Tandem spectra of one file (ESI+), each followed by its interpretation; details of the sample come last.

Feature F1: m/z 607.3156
124.0753(104)(C7H10NO+)  180.1022(999)(C10H14NO2+)  181.1042(37)  182.0813(55)(C9H12NO3+)  226.0347(32)  247.1256(30)  301.1549(155)  302.1573(35)  303.1706(281)  305.0851(29)  317.1481(44)  464.2245(28)  468.1458(42)  550.3861(29)
Best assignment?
Ion C33H43N4O7+, likely [M+H]+ of C33H42N4O7; structure open. Likely class: Tetrapyrroles and derivatives. RT 4.7 min.

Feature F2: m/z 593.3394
343.1652(999)  344.1721(867)  345.1761(201)  346.1793(27)  466.2336(55)  467.2401(63)(C28H35O6+ loss of C5H10N4)  468.2491(225)  469.2550(145)(C28H37O6+ loss of C5H8N4)  470.2613(51)  591.3171(152)  593.3326(255)(C33H45N4O6+ precursor)
What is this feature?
Ion C33H45N4O6+, likely [M+H]+ of C33H44N4O6; structure open. Likely class: Tetrapyrroles and derivatives. RT 4.4 min.
Possible structures for C33H44N4O6 [M+H]+ (probability): 12% CCC1=C(C)C(=O)NC1CC1=NC(=Cc2[nH]c(CC3NC(=O)C(CC)C3C)c(C)c2CCC(=O)O)C(CCC(=O)O)=C1C (in silico); 4% CCC=C(C)C(Cc1[nH]c(C=C2N=C(CC3NC(=O)C(C)=C3CC)C(C)=C2CCC(=O)O)c(CCC(=O)O)c1C)NC=O; 84% something else

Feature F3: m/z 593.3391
124.0755(45)(C7H10NO+)  180.1017(999)(C10H14NO2+)  181.1048(102)  303.1700(520)(C17H23N2O3+)  304.1727(92)  305.1821(20)  343.1663(63)  344.1728(52)  468.2492(67)  470.2645(20)
What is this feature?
Tentative composition C33H45N4O6+. A better scan would help confirm this. RT 5.7 min.
Possible structures for C33H44N4O6 [M+H]+ (probability): 43% Urobilinogen, CCC1=C(C)C(Cc2[nH]c(Cc3[nH]c(CC4NC(=O)C(C)=C4CC)c(C)c3CCC(=O)O)c(CCC(=O)O)c2C)NC1=O; 4% CCC1=C(C)C(Cc2[nH]c(Cc3[nH]c(CC4NC(=O)C(CC)=C4C)c(C)c3CCC(=O)O)c(CCC(=O)O)c2C)NC1=O; 53% something else

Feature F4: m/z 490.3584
121.0643(104)(C8H9O+)  161.1324(239)(C12H17+)  165.0907(76)(C10H13O2+)  255.2109(236)(C19H27+)  273.2211(678)(C19H29O+)  274.2249(145)  383.2943(337)(C26H39O2+ loss of C3H9NO3)  384.2976(129)  412.3204(363)(C27H42NO2+ loss of C2H6O3)  413.3235(139)  430.3313(999)(C27H44NO3+ loss of C2H4O2)  431.3345(302)  472.3423(142)(C29H46NO4+ loss of H2O)  490.3524(325)(C29H48NO5+ precursor)
Annotation?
Ion C29H48NO5+, likely [M+H]+ of C29H47NO5; structure open. Likely class: Steroids and steroid derivatives. A better scan would help confirm this. RT 4.9 min.
Possible structures for C29H47NO5 [M+H]+ (probability): 14% CC(=O)OC1CC(CO)CNC12OC1CC3C4CCC5CC(O)CCC5(C)C4CCC3(C)C1C2C (in silico); 86% something else

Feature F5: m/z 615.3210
190.0838(213)  202.0839(181)  313.1529(124)  322.1641(130)  325.1522(274)  344.1712(114)(C20H23N3NaO+)  365.1495(869)  366.1531(492)  367.1590(315)  446.2370(97)  490.2303(999)  491.2313(444)  492.2435(418)  613.3006(774)
What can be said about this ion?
Tentatively Urobilinogen, CCC1=C(C)C(Cc2[nH]c(Cc3[nH]c(CC4NC(=O)C(C)=C4CC)c(C)c3CCC(=O)O)c(CCC(=O)O)c2C)NC1=O (C33H44N4O6, [M+Na]+). Likely class: Tetrapyrroles and derivatives. RT 4.4 min.
Possible structures for C33H44N4O6 [M+Na]+ (probability): 61% Urobilinogen, CCC1=C(C)C(Cc2[nH]c(Cc3[nH]c(CC4NC(=O)C(C)=C4CC)c(C)c3CCC(=O)O)c(CCC(=O)O)c2C)NC1=O; 5% CCC1=C(C)C(Cc2[nH]c(Cc3[nH]c(CC4NC(=O)C(CC)=C4C)c(C)c3CCC(=O)O)c(CCC(=O)O)c2C)NC1=O; 34% something else

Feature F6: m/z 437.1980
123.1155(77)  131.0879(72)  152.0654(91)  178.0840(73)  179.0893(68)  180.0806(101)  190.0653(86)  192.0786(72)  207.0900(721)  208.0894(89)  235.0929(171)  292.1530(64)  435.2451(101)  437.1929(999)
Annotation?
Tentative composition C24H30NaO6+. A better scan would help confirm this. RT 6.1 min.

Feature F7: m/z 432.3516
112.0754(409)(C6H10NO+)  161.1308(135)(C12H17+)  199.1467(117)(C15H19+)  201.1623(83)(C15H21+)  227.1412(122)(C16H19O+)  245.1540(118)(C16H21O2+ loss of C11H25NO)  309.2568(234)  337.2517(260)(C24H33O+ loss of C3H13NO2)  338.2546(88)  355.2628(280)(C24H35O2+ loss of C3H11NO)  356.2636(100)  390.3024(115)(C24H40NO3+ loss of C3H6)  414.3359(999)(C27H44NO2+ loss of H2O)  415.3410(345)
Best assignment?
Tentative composition C27H46NO3+. RT 4.8 min.

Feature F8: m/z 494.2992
111.0763(24)  131.0843(22)  180.1036(68)  254.1128(28)  353.0080(46)  396.3271(549)(C27H42NO+ loss of H2O4S)  397.3306(240)  398.3409(31)  411.2093(37)  414.3360(999)(C27H44NO2+ loss of SO3)  415.3408(335)  416.3420(81)  473.3426(22)  474.3520(35)
What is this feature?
Ion C27H44NO5S+, likely [M+H]+ of C27H43NO5S; structure open. RT 4.5 min.

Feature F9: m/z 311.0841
65.0384(38)  80.0486(58)(C5H6N+)  92.0493(546)(C6H6N+)  108.0443(652)(C6H6NO+)  109.0464(57)  125.0583(75)  141.0524(111)  154.0607(168)(C6H8N3O2+ loss of C6H7NO2S)  155.0681(55)  156.0104(235)(C6H6NO2S+ loss of C6H9N3O2)  156.0765(999)(C6H10N3O2+ loss of C6H5NO2S)  157.0792(84)  173.0583(156)  218.0223(81)(C6H8N3O4S+ loss of C6H7N)
Which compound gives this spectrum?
Tentatively Sulfadimethoxine, COc1cc(NS(=O)(=O)c2ccc(N)cc2)nc(OC)n1 (C12H14N4O4S, [M+H]+). A better scan would help confirm this. RT 4.4 min.
Possible structures for C12H14N4O4S [M+H]+ (probability): 67% Sulfadimethoxine, COc1cc(NS(=O)(=O)c2ccc(N)cc2)nc(OC)n1; 7% Sulfadoxine, COc1ncnc(NS(=O)(=O)c2ccc(N)cc2)c1OC; 5% sulphamoprine, COc1cc(OC)nc(NS(=O)(=O)c2ccc(N)cc2)n1; 21% something else

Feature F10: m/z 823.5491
337.2534(182)  355.2615(300)  373.2745(935)(C24H37O3+)  374.2729(168)  391.2848(623)(C24H39O4+)  392.2869(179)  429.2310(159)(C25H33O6+)  435.2457(999)  436.2422(224)  805.5146(156)  819.5068(189)  820.5215(157)  821.5206(477)  823.5474(203)(C48H80KO8+ precursor)
Annotation?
Tentative composition C48H80KO8+. Another ion of the same compound would help confirm this. RT 5.9 min.

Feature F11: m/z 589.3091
299.1396(308)  343.1678(95)  346.1914(122)(C22H24N3O+)  348.2067(276)(C22H26N3O+)  349.2104(77)  392.1947(131)(C23H26N3O3+ loss of C10H15NO3)  406.2146(233)  421.2361(219)  447.2184(100)  464.2185(929)  465.2238(834)(C28H33O6+ loss of C5H8N4)  466.2329(999)  467.2357(261)  589.3011(189)(C33H41N4O6+ precursor)
Identity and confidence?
Tentative composition C33H41N4O6+. A better scan would help confirm this. RT 4.9 min.

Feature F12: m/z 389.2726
105.0699(171)(C8H9+)  107.0848(183)(C8H11+)  119.0858(261)(C9H11+)  145.1004(552)(C11H13+)  147.1164(999)(C11H15+)  157.1008(173)(C12H13+)  161.1316(183)(C12H17+)  171.1160(192)(C13H15+)  197.1330(192)(C15H17+ loss of C9H20O4)  199.1476(339)(C15H19+ loss of C9H18O4)  211.1491(204)(C16H19+ loss of C8H18O4)  213.1632(313)(C16H21+ loss of C8H16O4)  307.2441(174)(C23H31+ loss of CH6O4)  325.2530(559)(C23H33O+ loss of CH2O2 + H2O)
Which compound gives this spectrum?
Tentatively 3,12-Diketocholanic acid, CC(CCC(=O)O)C1CCC2C3CCC4CC(=O)CCC4(C)C3CC(=O)C12C (C24H36O4, [M+H]+). Likely class: Steroids and steroid derivatives. RT 6.1 min.
Possible structures for C24H36O4 [M+H]+ (probability): 67% 3,12-Diketocholanic acid, CC(CCC(=O)O)C1CCC2C3CCC4CC(=O)CCC4(C)C3CC(=O)C12C; 3% 7,12-Dioxo-5beta-cholan-24-oic acid, CC(CCC(=O)O)C1CCC2C3C(=O)CC4CCCCC4(C)C3CC(=O)C12C; 30% something else

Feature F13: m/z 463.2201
91.0535(34)  117.0701(31)  195.1166(24)  196.1116(194)  197.1182(50)  252.1384(999)(C17H18NO+)  253.1423(218)  254.1405(24)
What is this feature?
Likely desmethyl loperamide, CNC(=O)C(CCN1CCC(O)(c2ccc(Cl)cc2)CC1)(c1ccccc1)c1ccccc1 (C28H31ClN2O2, [M+H]+). Likely class: Benzene and substituted derivatives. A better scan would help confirm this. RT 5.1 min.
Possible structures for C28H31ClN2O2 [M+H]+ (probability): 84% desmethyl loperamide, CNC(=O)C(CCN1CCC(O)(c2ccc(Cl)cc2)CC1)(c1ccccc1)c1ccccc1; 16% something else

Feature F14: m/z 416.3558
84.0802(70)(C5H10N+ tetrahydropyridinium (piperidine type))  124.1124(68)(C8H14N+)  133.1031(95)  145.1023(72)(C11H13+)  147.1163(82)(C11H15+)  159.1152(53)(C12H15+)  161.1334(329)(C12H17+)  255.2104(342)(C19H27+ loss of C8H19NO2)  256.2138(65)  273.2225(242)(C19H29O+ loss of C8H17NO)  274.2276(54)  398.3423(282)(C27H44NO+ loss of H2O)  399.3455(177)  416.3536(999)(C27H46NO2+ precursor)
What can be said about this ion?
Likely Tomatidine, CC1CCC2(NC1)OC1CC3C4CCC5CC(O)CCC5(C)C4CCC3(C)C1C2C (C27H45NO2, [M+H]+). Likely class: Steroids and steroid derivatives. RT 5.3 min.
Possible structures for C27H45NO2 [M+H]+ (probability): 87% Tomatidine, CC1CCC2(NC1)OC1CC3C4CCC5CC(O)CCC5(C)C4CCC3(C)C1C2C; 13% something else

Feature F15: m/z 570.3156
255.2069(190)  353.1761(203)(C19H29O4S+)  365.2831(202)  394.3100(167)  412.3212(999)  413.3223(234)  430.3321(163)  463.2480(143)(C26H39O5S+ loss of C3H9NO3)  464.2562(142)  472.3383(159)(C29H46NO4+ loss of H2O4S)  492.2798(200)(C27H42NO5S+ loss of C2H6O3)  510.2899(564)(C27H44NO6S+ loss of C2H4O2)  511.2860(122)  570.3104(432)(C29H48NO8S+ precursor)
Identity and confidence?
Tentative composition C29H48NO8S+. Another ion of the same compound would help confirm this. RT 4.8 min.

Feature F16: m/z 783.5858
215.1783(23)  337.2526(59)(C24H33O+)  339.2679(87)(C24H35O+)  340.2717(22)  355.2632(238)(C24H35O2+)  356.2658(60)  357.2785(999)(C24H37O2+)  358.2824(257)  359.2844(30)  373.2738(168)(C24H37O3+)  374.2766(45)  375.2867(62)(C24H39O3+)
Which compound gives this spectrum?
Tentatively CC(CCC(=O)O)C1CCC2C3C(O)CC4CC(OC(=O)CCC(C)C5CCC6C7C(O)CC8CC(O)CCC8(C)C7CC(O)C56C)CCC4(C)C3CCC12C or a related isomer (C48H78O8, [M+H]+). RT 6.3 min.
Possible structures for C48H78O8 [M+H]+ (probability): 38% CC(CCC(=O)O)C1CCC2C3C(O)CC4CC(OC(=O)CCC(C)C5CCC6C7C(O)CC8CC(O)CCC8(C)C7CC(O)C56C)CCC4(C)C3CCC12C; 10% CC(CCC(=O)OC1CCC2(C)C(C1)CC(O)C1C2CC(O)C2(C)C(C(C)CCC(=O)O)CCC12)C1CCC2C3CCC4CC(O)CCC4(C)C3CC(O)C12C; 7% CC(CCC(=O)OC1CCC2(C)C(C1)CC(O)C1C2CC(O)C2(C)C(C(C)CCC(=O)O)CCC12)C1CCC2C3C(O)CC4CC(O)CCC4(C)C3CCC12C; 45% something else

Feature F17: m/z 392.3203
81.0698(348)(C6H9+)  95.0855(495)(C7H11+)  107.0856(519)(C8H11+)  109.1012(589)(C8H13+)  119.0855(479)(C9H11+)  121.1011(482)(C9H13+)  133.1010(522)(C10H13+)  135.1165(558)(C10H15+)  147.1166(763)(C11H15+)  149.1319(455)(C11H17+)  161.1323(473)(C12H17+)  215.1794(442)(C16H23+ loss of C8H19NO3)  247.1690(350)(C16H23O2+ loss of C8H19NO)  357.2788(999)(C24H37O2+ loss of H2O + NH3)
Which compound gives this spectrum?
Tentatively CC(CCC(=O)O)C1CCC2C3C(O)CC4CC(N)CCC4(C)C3CCC12C or a related isomer (C24H41NO3, [M+H]+). Likely class: Steroids and steroid derivatives. RT 5.1 min.
Possible structures for C24H41NO3 [M+H]+ (probability): 12% CC(CCC(=O)O)C1CCC2C3C(O)CC4CC(N)CCC4(C)C3CCC12C; 8% CC(CCC(=O)O)C1CCC2C3CCC4CC(N)CCC4(C)C3CC(O)C12C; 80% something else

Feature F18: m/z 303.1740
112.0764(198)(C6H10NO+ loss of C11H13NO2)  123.0430(413)(C7H7O2+ loss of C10H16N2O)  124.0746(144)(C7H10NO+ loss of C10H13NO2)  138.0923(196)(C8H12NO+ loss of C9H11NO2)  164.1065(126)(C10H14NO+ loss of C7H9NO2)  213.1029(158)(C13H13N2O+ loss of C4H10O2)  214.1129(122)  215.1177(251)(C13H15N2O+ loss of C4H8O2)  215.1555(130)(C14H19N2+ loss of C3H4O3)  227.1183(147)(C14H15N2O+ loss of C3H8O2)  229.1339(205)(C14H17N2O+ loss of C3H6O2)  230.1443(147)  243.1499(999)(C15H19N2O+ loss of C2H4O2)  244.1496(126)
What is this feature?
Tentative composition C17H23N2O3+. A better scan would help confirm this. RT 5.1 min.
Possible structures for C17H22N2O3 [M+H]+ (probability): 13% CCC1=C(C)C(=O)NC1=Cc1[nH]c(C)c(CCC(=O)O)c1C; 3% CCC1=C(CC)C(=Cc2[nH]cc(CCC(=O)O)c2C)NC1=O; 84% something else

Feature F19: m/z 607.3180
148.0749(161)(C9H10NO+)  150.0897(70)  166.0862(999)(C9H12NO2+)  167.0875(68)  168.1002(74)  180.1014(289)(C10H14NO2+)  273.1584(238)  275.1780(54)  291.1695(541)  292.1742(89)  293.1865(95)  303.1689(69)  480.1268(58)  482.2207(54)(C27H32NO7+ loss of C6H11N3)
Best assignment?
Tentative composition C33H43N4O7+. RT 5.0 min.

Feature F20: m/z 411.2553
119.0854(19)(C9H11+)  123.0409(16)(C5H8NaO2+)  131.0870(10)(C10H11+)  135.1161(7)  145.1043(9)  147.1141(7)  148.1246(8)  161.1304(13)  207.1217(8)  354.2389(9)  356.2657(8)  411.2497(999)(C24H36NaO4+ precursor)
Annotation?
Tentative composition C24H36NaO4+. A better scan would help confirm this. RT 6.1 min.

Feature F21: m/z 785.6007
135.1164(29)  339.2672(96)(C24H35O+)  340.2716(21)  355.2643(40)(C24H35O2+)  357.2786(999)(C24H37O2+)  358.2811(287)  359.2852(39)  373.2751(25)  375.2883(108)(C24H39O3+)  376.2932(35)
Identity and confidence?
Tentative composition C48H81O8+. A better scan would help confirm this. RT 5.9 min.
Possible structures for C24H40O4 [2M+H]+ (probability): 30% Deoxycholic acid, CC(CCC(=O)O)C1CCC2C3CCC4CC(O)CCC4(C)C3CC(O)C12C; 7% ChenoDeoxyCholic acid, CC(CCC(=O)O)C1CCC2C3C(O)CC4CC(O)CCC4(C)C3CCC12C; 3% Hyodeoxycholic acid, CC(CCC(=O)O)C1CCC2C3CC(O)C4CC(O)CCC4(C)C3CCC12C; 60% something else

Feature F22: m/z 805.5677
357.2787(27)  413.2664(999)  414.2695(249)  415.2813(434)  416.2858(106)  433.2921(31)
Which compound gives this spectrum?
Tentative composition C48H78NaO8+. Another ion of the same compound would help confirm this. RT 6.3 min.

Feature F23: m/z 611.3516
80.0546(27)  87.0434(35)  102.0687(63)  124.0775(45)(C7H10NO+)  133.0867(92)  144.0790(43)(C10H10N+)  166.0820(32)  180.1015(999)(C10H14NO2+)  181.1050(136)  182.0824(47)(C9H12NO3+)  303.1674(249)  305.1836(40)  486.2543(30)  609.3443(67)
What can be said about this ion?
Ion C33H47N4O7+, likely [M+H]+ of C33H46N4O7; structure open. Likely class: Tetrapyrroles and derivatives. RT 4.9 min.

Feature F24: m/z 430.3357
100.0740(74)(C5H10NO+)  128.0707(417)(C6H10NO2+)  129.0737(25)  130.0861(22)(C6H12NO2+)  135.1179(21)(C10H15+)  140.1074(27)(C8H14NO+)  156.1030(55)(C8H14NO2+)  161.1320(101)(C12H17+)  173.1332(21)(C13H17+)  187.1453(20)  255.2129(41)(C19H27+ loss of C8H17NO3)  273.2217(61)(C19H29O+ loss of C8H15NO2)  412.3209(26)(C27H42NO2+ loss of H2O)  430.3318(999)(C27H44NO3+ precursor)
Which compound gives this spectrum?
Ion C27H44NO3+, likely [M+H]+ of C27H43NO3; structure open. RT 4.5 min.

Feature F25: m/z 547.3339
180.1021(24)  227.1567(42)(C15H19N2+)  281.1641(38)  299.1756(714)  300.1824(999)  301.1889(208)  350.2220(36)  422.2531(52)  423.2495(336)(C27H35O4+ loss of C5H8N4)  424.2565(374)(C25H34N3O3+ loss of C7H9NO)  425.2632(110)  426.2646(29)  512.1683(50)  547.3292(377)(C32H43N4O4+ precursor)
Annotation?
Ion C32H43N4O4+, likely [M+H]+ of C32H42N4O4; structure open. RT 4.8 min.

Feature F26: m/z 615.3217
202.0837(466)  207.0956(56)(C7H15N2O5+)  241.0447(55)  313.1516(999)  314.1482(91)  325.1507(390)  326.1541(196)  327.1564(66)  494.2011(98)  511.2000(47)  529.2061(65)(C27H30N4NaO6+ loss of C6H14)
Identity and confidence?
Likely Urobilinogen, CCC1=C(C)C(Cc2[nH]c(Cc3[nH]c(CC4NC(=O)C(C)=C4CC)c(C)c3CCC(=O)O)c(CCC(=O)O)c2C)NC1=O (C33H44N4O6, [M+Na]+). Likely class: Tetrapyrroles and derivatives. RT 5.5 min.
Possible structures for C33H44N4O6 [M+Na]+ (probability): 71% Urobilinogen, CCC1=C(C)C(Cc2[nH]c(Cc3[nH]c(CC4NC(=O)C(C)=C4CC)c(C)c3CCC(=O)O)c(CCC(=O)O)c2C)NC1=O; 8% CCC1=C(C)C(Cc2[nH]c(Cc3[nH]c(CC4NC(=O)C(CC)=C4C)c(C)c3CCC(=O)O)c(CCC(=O)O)c2C)NC1=O; 21% something else

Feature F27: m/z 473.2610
109.1026(73)(C8H13+)  135.1187(105)  147.1172(77)(C11H15+)  149.1323(140)(C11H17+)  161.1312(134)(C12H17+)  163.1475(88)(C12H19+)  175.1475(61)(C13H19+)  195.1366(70)(C12H19O2+)  201.1645(75)(C15H21+)  215.1759(64)  247.1672(56)(C16H23O2+)  275.1999(74)(C18H27O2+ loss of C6H14O5S)  357.2782(999)(C21H41O2S+ loss of C3O5)  358.2823(197)
What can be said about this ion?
Likely Ursodeoxycholic acid 3-sulfate, CC(CCC(=O)O)C1CCC2C3C(O)CC4CC(OS(=O)(=O)O)CCC4(C)C3CCC12C or a close isomer (C24H40O7S, [M+H]+). Likely class: Steroids and steroid derivatives. RT 5.4 min.

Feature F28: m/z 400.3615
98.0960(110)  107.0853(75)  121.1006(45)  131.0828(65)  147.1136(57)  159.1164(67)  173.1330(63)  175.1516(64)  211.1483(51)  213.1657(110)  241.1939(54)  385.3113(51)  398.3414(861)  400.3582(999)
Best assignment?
Tentative composition C27H46NO+. A better scan would help confirm this. RT 5.3 min.

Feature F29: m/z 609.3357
148.0741(280)  149.0813(114)  166.0871(999)(C9H12NO2+)  168.1020(409)(C9H14NO2+)  180.1021(461)(C10H14NO2+)  273.1588(335)(C16H21N2O2+)  275.1767(297)  291.1704(347)(C16H23N2O3+)  293.1823(250)  303.1670(166)  315.0504(108)  316.0485(92)  411.1976(143)  485.2454(142)(C30H33N2O4+ loss of C3H12N2O3)
What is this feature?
Tentative composition C33H45N4O7+. A better scan would help confirm this. RT 5.0 min.
Possible structures for C33H44N4O7 [M+H]+ (probability): 14% CCC1=C(C)C(Cc2[nH]c(Cc3[nH]c(CC4NC(=O)C(C)=C4CCO)c(C)c3CCC(=O)O)c(CCC(=O)O)c2C)NC1=O; 86% something else

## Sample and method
Organism: Homo sapiens
Mass spectrometer: maXis
Preparation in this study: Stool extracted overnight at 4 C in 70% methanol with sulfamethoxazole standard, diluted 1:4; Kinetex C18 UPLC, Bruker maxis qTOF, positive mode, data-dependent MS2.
Sample metadata: clinical group: Crohn's disease; material: feces
Project: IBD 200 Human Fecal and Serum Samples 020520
Tags: human, fecal, IBD
MassIVE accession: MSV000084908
